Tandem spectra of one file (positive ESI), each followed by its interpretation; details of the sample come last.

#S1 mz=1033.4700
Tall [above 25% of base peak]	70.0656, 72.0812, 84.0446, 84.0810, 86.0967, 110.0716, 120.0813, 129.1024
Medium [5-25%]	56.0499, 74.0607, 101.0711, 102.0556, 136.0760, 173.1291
Small ions: 173.1291 C8H17N2O2+, 136.0760 C8H10NO+, 129.1024 C6H13N2O+, 120.0813 C8H10N+, 110.0716 C5H8N3+, 102.0556 C4H8NO2+, 101.0711 C4H9N2O+, 86.0967 C5H12N+, 84.0810 C5H10N+, 84.0446 C4H6NO+, 74.0607 C3H8NO+, 72.0812 C4H10N+, 70.0656 C4H8N+, 56.0499 C3H6N+. It comes off at 3.8 min.

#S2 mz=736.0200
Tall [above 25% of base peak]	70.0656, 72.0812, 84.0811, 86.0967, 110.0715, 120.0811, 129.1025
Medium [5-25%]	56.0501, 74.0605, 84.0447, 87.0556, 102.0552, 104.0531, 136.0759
Small ions: 136.0759 C8H10NO+, 129.1025 C6H13N2O+, 120.0811 C8H10N+, 110.0715 C5H8N3+, 102.0552 C4H8NO2+, 87.0556 C3H7N2O+, 86.0967 C5H12N+, 84.0811 C5H10N+, 84.0447 C4H6NO+, 74.0605 C3H8NO+, 72.0812 C4H10N+, 70.0656 C4H8N+, 56.0501 C3H6N+. It comes off at 4.0 min.

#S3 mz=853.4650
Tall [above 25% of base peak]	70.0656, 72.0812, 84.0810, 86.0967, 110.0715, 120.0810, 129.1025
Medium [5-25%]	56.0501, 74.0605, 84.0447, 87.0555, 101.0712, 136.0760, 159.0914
Small ions: 159.0914 C10H11N2+, 136.0760 C8H10NO+, 129.1025 C6H13N2O+, 120.0810 C8H10N+, 110.0715 C5H8N3+, 101.0712 C4H9N2O+, 87.0555 C3H7N2O+, 86.0967 C5H12N+, 84.0810 C5H10N+, 84.0447 C4H6NO+, 74.0605 C3H8NO+, 72.0812 C4H10N+, 70.0656 C4H8N+, 56.0501 C3H6N+. It comes off at 4.1 min.

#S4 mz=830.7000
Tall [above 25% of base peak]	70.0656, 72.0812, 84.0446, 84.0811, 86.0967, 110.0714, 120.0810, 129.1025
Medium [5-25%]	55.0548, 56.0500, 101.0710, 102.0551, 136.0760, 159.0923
Small ions: 159.0923 C10H11N2+, 136.0760 C8H10NO+, 129.1025 C6H13N2O+, 120.0810 C8H10N+, 110.0714 C5H8N3+, 102.0551 C4H8NO2+, 101.0710 C4H9N2O+, 86.0967 C5H12N+, 84.0811 C5H10N+, 84.0446 C4H6NO+, 72.0812 C4H10N+, 70.0656 C4H8N+, 56.0500 C3H6N+, 55.0548 C4H7+. It comes off at 4.1 min.

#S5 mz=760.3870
Tall [above 25% of base peak]	70.0656 [C4H8N+], 72.0812 [C4H10N+], 84.0811 [C5H10N+], 86.0967 [C5H12N+], 110.0715 [C5H8N3+], 129.1025 [C6H13N2O+]
Medium [5-25%]	56.0501 [C3H6N+], 60.0450 [C2H6NO+], 69.0703 [C5H9+], 74.0605 [C3H8NO+], 84.0447 [C4H6NO+], 87.0555 [C3H7N2O+], 120.0811 [C8H10N+], 136.0760 [C8H10NO+]
Best ion formula, uncertain: C31H54N9O13+. This spectrum alone may not be enough to confirm it. It comes off at 4.2 min.

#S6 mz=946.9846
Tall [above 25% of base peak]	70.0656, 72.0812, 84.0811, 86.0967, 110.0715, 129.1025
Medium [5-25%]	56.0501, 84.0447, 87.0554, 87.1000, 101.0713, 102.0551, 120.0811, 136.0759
Small ions: 136.0759 C8H10NO+, 129.1025 C6H13N2O+, 120.0811 C8H10N+, 110.0715 C5H8N3+, 102.0551 C4H8NO2+, 101.0713 C4H9N2O+, 87.0554 C3H7N2O+, 86.0967 C5H12N+, 84.0811 C5H10N+, 84.0447 C4H6NO+, 72.0812 C4H10N+, 70.0656 C4H8N+, 56.0501 C3H6N+. It comes off at 4.2 min.

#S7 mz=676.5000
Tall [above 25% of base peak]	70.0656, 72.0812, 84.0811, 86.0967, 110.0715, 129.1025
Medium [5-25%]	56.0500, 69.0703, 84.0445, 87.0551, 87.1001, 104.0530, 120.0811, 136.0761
Small ions: 136.0761 C8H10NO+, 129.1025 C6H13N2O+, 120.0811 C8H10N+, 110.0715 C5H8N3+, 87.0551 C3H7N2O+, 86.0967 C5H12N+, 84.0811 C5H10N+, 84.0445 C4H6NO+, 72.0812 C4H10N+, 70.0656 C4H8N+, 69.0703 C5H9+, 56.0500 C3H6N+. It comes off at 4.3 min.

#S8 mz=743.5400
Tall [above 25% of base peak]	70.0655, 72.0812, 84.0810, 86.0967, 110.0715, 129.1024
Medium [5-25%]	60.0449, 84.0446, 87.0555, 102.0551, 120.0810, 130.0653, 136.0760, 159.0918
Small ions: 159.0918 C10H11N2+, 136.0760 C8H10NO+, 130.0653 C9H8N+, 129.1024 C6H13N2O+, 120.0810 C8H10N+, 110.0715 C5H8N3+, 102.0551 C4H8NO2+, 87.0555 C3H7N2O+, 86.0967 C5H12N+, 84.0810 C5H10N+, 84.0446 C4H6NO+, 72.0812 C4H10N+, 70.0655 C4H8N+, 60.0449 C2H6NO+. It comes off at 4.4 min.

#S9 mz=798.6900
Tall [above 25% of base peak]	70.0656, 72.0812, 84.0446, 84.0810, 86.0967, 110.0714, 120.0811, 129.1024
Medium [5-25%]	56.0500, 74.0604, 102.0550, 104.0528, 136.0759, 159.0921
Small ions: 159.0921 C10H11N2+, 136.0759 C8H10NO+, 129.1024 C6H13N2O+, 120.0811 C8H10N+, 110.0714 C5H8N3+, 102.0550 C4H8NO2+, 86.0967 C5H12N+, 84.0810 C5H10N+, 84.0446 C4H6NO+, 74.0604 C3H8NO+, 72.0812 C4H10N+, 70.0656 C4H8N+, 56.0500 C3H6N+. It comes off at 4.5 min.

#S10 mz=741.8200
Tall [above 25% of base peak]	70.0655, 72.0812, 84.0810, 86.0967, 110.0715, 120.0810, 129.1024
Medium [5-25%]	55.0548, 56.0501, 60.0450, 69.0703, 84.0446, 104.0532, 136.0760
Small ions: 136.0760 C8H10NO+, 129.1024 C6H13N2O+, 120.0810 C8H10N+, 110.0715 C5H8N3+, 86.0967 C5H12N+, 84.0810 C5H10N+, 84.0446 C4H6NO+, 72.0812 C4H10N+, 70.0655 C4H8N+, 69.0703 C5H9+, 60.0450 C2H6NO+, 56.0501 C3H6N+, 55.0548 C4H7+. It comes off at 4.7 min.

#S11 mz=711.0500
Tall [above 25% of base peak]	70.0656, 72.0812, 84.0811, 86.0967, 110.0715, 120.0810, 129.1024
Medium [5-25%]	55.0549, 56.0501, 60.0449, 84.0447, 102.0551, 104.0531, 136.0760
Small ions: 136.0760 C8H10NO+, 129.1024 C6H13N2O+, 120.0810 C8H10N+, 110.0715 C5H8N3+, 102.0551 C4H8NO2+, 86.0967 C5H12N+, 84.0811 C5H10N+, 84.0447 C4H6NO+, 72.0812 C4H10N+, 70.0656 C4H8N+, 60.0449 C2H6NO+, 56.0501 C3H6N+, 55.0549 C4H7+. It comes off at 4.7 min.

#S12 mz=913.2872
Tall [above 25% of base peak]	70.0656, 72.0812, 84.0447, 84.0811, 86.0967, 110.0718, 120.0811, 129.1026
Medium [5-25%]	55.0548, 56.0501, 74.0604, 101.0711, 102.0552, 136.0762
Small ions: 136.0762 C8H10NO+, 129.1026 C6H13N2O+, 120.0811 C8H10N+, 102.0552 C4H8NO2+, 101.0711 C4H9N2O+, 86.0967 C5H12N+, 84.0811 C5H10N+, 84.0447 C4H6NO+, 74.0604 C3H8NO+, 72.0812 C4H10N+, 70.0656 C4H8N+, 56.0501 C3H6N+, 55.0548 C4H7+. It comes off at 5.1 min.

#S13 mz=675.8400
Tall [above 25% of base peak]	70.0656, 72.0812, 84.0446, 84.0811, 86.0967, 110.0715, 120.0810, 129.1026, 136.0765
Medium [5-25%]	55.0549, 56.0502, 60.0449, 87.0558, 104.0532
Small ions: 136.0765 C8H10NO+, 129.1026 C6H13N2O+, 120.0810 C8H10N+, 110.0715 C5H8N3+, 87.0558 C3H7N2O+, 86.0967 C5H12N+, 84.0811 C5H10N+, 84.0446 C4H6NO+, 72.0812 C4H10N+, 70.0656 C4H8N+, 60.0449 C2H6NO+, 56.0502 C3H6N+, 55.0549 C4H7+. It comes off at 5.2 min.

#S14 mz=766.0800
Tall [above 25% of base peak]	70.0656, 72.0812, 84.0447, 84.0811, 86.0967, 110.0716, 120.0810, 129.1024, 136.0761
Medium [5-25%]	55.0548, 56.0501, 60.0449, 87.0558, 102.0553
Small ions: 136.0761 C8H10NO+, 129.1024 C6H13N2O+, 120.0810 C8H10N+, 110.0716 C5H8N3+, 102.0553 C4H8NO2+, 87.0558 C3H7N2O+, 86.0967 C5H12N+, 84.0811 C5H10N+, 84.0447 C4H6NO+, 72.0812 C4H10N+, 70.0656 C4H8N+, 60.0449 C2H6NO+, 56.0501 C3H6N+, 55.0548 C4H7+. It comes off at 5.2 min.

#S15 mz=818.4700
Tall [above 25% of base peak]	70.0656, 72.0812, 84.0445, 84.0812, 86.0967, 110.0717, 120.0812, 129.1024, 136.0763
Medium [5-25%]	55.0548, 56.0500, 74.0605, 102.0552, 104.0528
Small ions: 136.0763 C8H10NO+, 129.1024 C6H13N2O+, 120.0812 C8H10N+, 110.0717 C5H8N3+, 102.0552 C4H8NO2+, 86.0967 C5H12N+, 84.0812 C5H10N+, 84.0445 C4H6NO+, 74.0605 C3H8NO+, 72.0812 C4H10N+, 70.0656 C4H8N+, 56.0500 C3H6N+, 55.0548 C4H7+. It comes off at 5.7 min.

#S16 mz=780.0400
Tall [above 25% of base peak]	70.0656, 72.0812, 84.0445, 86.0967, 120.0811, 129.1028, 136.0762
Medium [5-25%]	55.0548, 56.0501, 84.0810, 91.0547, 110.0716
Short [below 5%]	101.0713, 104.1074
Small ions: 136.0762 C8H10NO+, 129.1028 C6H13N2O+, 120.0811 C8H10N+, 110.0716 C5H8N3+, 91.0547 C7H7+, 86.0967 C5H12N+, 84.0810 C5H10N+, 84.0445 C4H6NO+, 72.0812 C4H10N+, 70.0656 C4H8N+, 56.0501 C3H6N+, 55.0548 C4H7+. It comes off at 5.9 min.

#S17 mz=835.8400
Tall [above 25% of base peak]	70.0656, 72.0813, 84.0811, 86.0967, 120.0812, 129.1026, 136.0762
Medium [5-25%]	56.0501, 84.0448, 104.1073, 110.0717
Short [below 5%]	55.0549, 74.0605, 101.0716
Small ions: 136.0762 C8H10NO+, 129.1026 C6H13N2O+, 120.0812 C8H10N+, 110.0717 C5H8N3+, 104.1073 C5H14NO+, 86.0967 C5H12N+, 84.0811 C5H10N+, 84.0448 C4H6NO+, 72.0813 C4H10N+, 70.0656 C4H8N+, 56.0501 C3H6N+. It comes off at 6.0 min.

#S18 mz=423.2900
Tall [above 25% of base peak]	98.9844 [H4O4P+], 155.0108 [C3H8O5P+]
Medium [5-25%]	57.0341 [C3H5O+], 69.0702 [C5H9+], 81.0700 [C6H9+], 83.0860 [C6H11+], 89.0600, 95.0858 [C7H11+], 109.1013 [C8H13+], 121.1014 [C9H13+], 133.1014 [C10H13+], 135.1174 [C10H15+], 175.1480 [C13H19+], 203.1806 [C15H23+]
Tentatively the lipid LPA O-18:1 (C21H43O6P, [M+H]+). It comes off at 7.0 min.

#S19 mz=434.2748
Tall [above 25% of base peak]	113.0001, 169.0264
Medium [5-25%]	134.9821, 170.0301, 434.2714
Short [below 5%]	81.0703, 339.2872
Best ion formula, uncertain: C21H40NO8+. This spectrum alone may not be enough to confirm it. Much of the strong signal is not assigned to this ion. It comes off at 7.6 min.

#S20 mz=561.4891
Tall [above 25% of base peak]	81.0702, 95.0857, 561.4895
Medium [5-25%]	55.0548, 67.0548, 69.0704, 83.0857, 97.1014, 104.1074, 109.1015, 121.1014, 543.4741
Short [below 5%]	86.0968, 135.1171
Small ions: 135.1171 C10H15+, 121.1014 C9H13+, 109.1015 C8H13+, 104.1074 C5H14NO+, 97.1014 C7H13+, 95.0857 C7H11+, 86.0968 C5H12N+, 83.0857 C6H11+, 81.0702 C6H9+, 69.0704 C5H9+, 67.0548 C5H7+, 55.0548 C4H7+. It comes off at 8.0 min.

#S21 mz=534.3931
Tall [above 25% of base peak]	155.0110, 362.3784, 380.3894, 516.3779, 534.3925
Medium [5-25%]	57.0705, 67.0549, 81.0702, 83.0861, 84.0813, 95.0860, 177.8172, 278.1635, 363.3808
Ranked ion formulas (unconfirmed): C28H57NO6P+ 0.57. Top candidate: [M+H]+ of C28H56NO6P. If C28H57NO6P+: assigned ions: 380.3894 C25H50NO+, 362.3784 C25H48N+, 155.0110 C3H8O5P+, 95.0860 C7H11+, 84.0813 C5H10N+, 83.0861 C6H11+, 81.0702 C6H9+, 67.0549 C5H7+, 57.0705 C4H9+. It comes off at 8.1 min.

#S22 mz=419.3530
Tall [above 25% of base peak]	123.0442 [C7H7O2+], 155.0110
Medium [5-25%]	57.0705 [C4H9+], 71.0860 [C5H11+], 83.0856 [C6H11+], 85.1016 [C6H13+], 98.9843, 169.0268, 183.0422, 389.3067 [C25H41O3+ loss of C2H6], 403.3596
Short [below 5%]	124.0478, 282.0320, 386.9504
Best ion formula, uncertain: C27H47O3+. It comes off at 8.4 min.

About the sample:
Organism or sample type: Mus musculus
Acquired on: Q Exactive
Extract: methanol-water (1:1)
Method: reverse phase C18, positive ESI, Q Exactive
Data set: ABX 3D Mouse Plates 1-16
Tags: 3DMouse
